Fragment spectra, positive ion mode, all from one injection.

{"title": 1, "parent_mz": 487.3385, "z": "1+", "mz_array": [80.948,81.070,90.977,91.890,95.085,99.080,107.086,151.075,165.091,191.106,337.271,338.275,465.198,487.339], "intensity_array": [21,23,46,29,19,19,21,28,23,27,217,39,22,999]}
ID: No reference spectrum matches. Formula: undetermined. By mass alone: 107.086 C8H11+, 99.080 C6H11O+, 95.085 C7H11+, 81.070 C6H9+. RT = 5.4 min

{"title": 2, "parent_mz": 253.2271, "z": "1+", "mz_array": [67.055,73.040,80.948,81.070,87.044,91.891,95.086,109.101,140.107,154.159,169.134,210.222,219.138,253.227], "intensity_array": [42,42,42,49,53,68,81,64,60,39,171,135,39,999], "ann": ["C5H7+ (loss of C10H22N2O)","C2H5N2O+ (loss of C13H24)","","C6H9+ (loss of C9H20N2O)","","","C7H11+ (loss of C8H18N2O)","C8H13+ (loss of C7H16N2O)","C8H14NO+ (loss of C7H15N)","C10H20N+ (loss of C5H9NO)","C9H17N2O+ (loss of C6H12)","C14H28N+ (loss of HNCO)","","precursor"]}
ID: Tentative composition C15H29N2O+. Confidence 0.50. RT = 5.3 min

{"title": 3, "parent_mz": 479.3354, "z": "1+", "mz_array": [81.070,87.044,93.070,95.086,107.086,109.101,121.101,123.117,149.096,151.076,165.091,166.094,189.127,205.122], "intensity_array": [236,116,172,222,122,112,106,122,183,279,999,142,122,226], "ann": ["C6H9+","C4H7O2+","C7H9+","C7H11+","C8H11+","C8H13+","C9H13+","C9H15+","C10H13O+","C9H11O2+","C10H13O2+","","C13H17O+","C13H17O2+"]}
ID: C28H47O6+; most likely C28H46O6 as [M+H]+. No structure assigned. Confidence 0.77. RT = 5.2 min

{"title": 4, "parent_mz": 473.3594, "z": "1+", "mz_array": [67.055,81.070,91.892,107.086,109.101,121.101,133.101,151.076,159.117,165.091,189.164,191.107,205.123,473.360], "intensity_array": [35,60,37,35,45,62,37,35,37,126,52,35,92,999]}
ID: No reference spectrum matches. Tentative formulas, best first: C25H49N2O6+ 0.09. By mass alone: 165.091 C10H13O2+, 159.117 C12H15+, 151.076 C9H11O2+, 133.101 C10H13+, 121.101 C9H13+, 109.101 C8H13+, 107.086 C8H11+, 81.070 C6H9+, 67.055 C5H7+. RT = 5.3 min

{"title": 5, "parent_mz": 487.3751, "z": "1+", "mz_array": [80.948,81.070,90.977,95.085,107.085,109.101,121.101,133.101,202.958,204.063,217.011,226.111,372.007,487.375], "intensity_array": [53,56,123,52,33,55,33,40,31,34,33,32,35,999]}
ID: Tentative composition C29H52NaO4+. This ion alone may not settle the call. RT = 5.5 min

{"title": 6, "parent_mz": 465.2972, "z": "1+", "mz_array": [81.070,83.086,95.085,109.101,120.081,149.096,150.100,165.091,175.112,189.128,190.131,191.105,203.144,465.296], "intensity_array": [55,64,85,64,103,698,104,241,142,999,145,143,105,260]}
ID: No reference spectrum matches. Tentative formulas, best first: C25H41N2O6+ 0.09. By mass alone: 149.096 C10H13O+, 120.081 C8H10N+, 109.101 C8H13+, 95.085 C7H11+, 83.086 C6H11+, 81.070 C6H9+. RT = 5.3 min

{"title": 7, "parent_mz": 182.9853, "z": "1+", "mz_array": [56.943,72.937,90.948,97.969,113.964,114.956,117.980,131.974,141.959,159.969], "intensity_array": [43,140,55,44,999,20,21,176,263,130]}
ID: Likely inorganic or metal-containing ion. Confidence 0.80. RT = 5.4 min

{"title": 8, "parent_mz": 411.3615, "z": "1+", "mz_array": [69.070,81.070,83.085,90.977,95.085,113.000,123.117,149.096,150.100,175.112,189.128,190.131,203.143,411.360], "intensity_array": [79,57,87,86,66,62,66,644,109,337,999,142,136,88], "ann": ["C5H9+","C6H9+","C6H11+","","C7H11+","","C9H15+","C10H13O+","","C12H15O+","C13H17O+","","C14H19O+","precursor"]}
ID: [M+H]+ of C29H46O; a weak lead is CC(C)=CCCC(C)CCCC(C)=CCCC1(C)CCc2cc(C)c(C)c(C)c2O1 or something close to it. Class: Prenol lipids. Confidence 0.51. RT = 5.4 min.
Possible structures (probability): CC(C)=CCCC(C)CCCC(C)=CCCC1(C)CCc2cc(C)c(C)c(C)c2O1 as [M+H]+ (0.09) | CC(C)=CCCC(C)CCCC(C)CCCC1(C)CCc2c(C)c(O)c(C)c(C)c2O1 as [M+H-H2O]+ (0.06) | CC(C)=CCCC(C)CCCC(C)=CCCC1(C)CCc2c(C)cc(C)c(C)c2O1 as [M+H]+ (in silico) (0.03) | not listed (0.82)

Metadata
Source: Homo sapiens
Acquired on: Q Exactive
Study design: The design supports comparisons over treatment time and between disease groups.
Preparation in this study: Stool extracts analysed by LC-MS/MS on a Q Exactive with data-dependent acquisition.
Time: week 4
Clinical group: Crohn's disease
Material: feces
Dataset: Untargeted Metabolomics Samples UCSD
Tags: untargeted metabolomics, LCMS
